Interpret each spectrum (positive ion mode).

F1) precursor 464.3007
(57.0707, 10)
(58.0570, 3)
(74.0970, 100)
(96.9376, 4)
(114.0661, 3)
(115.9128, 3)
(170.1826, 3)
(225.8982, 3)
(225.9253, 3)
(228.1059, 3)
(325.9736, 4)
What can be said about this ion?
Tentative composition C26H42NO6+. Observed at 8.5 min.
Annotated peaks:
- 57.0707 C4H9+

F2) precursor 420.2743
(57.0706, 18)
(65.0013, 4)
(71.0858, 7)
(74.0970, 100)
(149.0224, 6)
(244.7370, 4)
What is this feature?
Tentative composition C24H38NO5+. This scan alone may not settle the call. Observed at 8.5 min.
Annotated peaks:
- 74.0970 C4H12N+
- 71.0858 C5H11+
- 57.0706 C4H9+

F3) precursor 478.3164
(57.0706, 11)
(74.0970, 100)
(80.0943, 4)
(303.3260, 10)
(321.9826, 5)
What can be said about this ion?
Low-mass fragments fit 74.0970 C4H12N+. Candidate ion formulas, none certain: C27H44NO6+, score 0.32. Observed at 8.5 min.

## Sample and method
Source given for the study: environmental samples
MS platform: Q Exactive
Sample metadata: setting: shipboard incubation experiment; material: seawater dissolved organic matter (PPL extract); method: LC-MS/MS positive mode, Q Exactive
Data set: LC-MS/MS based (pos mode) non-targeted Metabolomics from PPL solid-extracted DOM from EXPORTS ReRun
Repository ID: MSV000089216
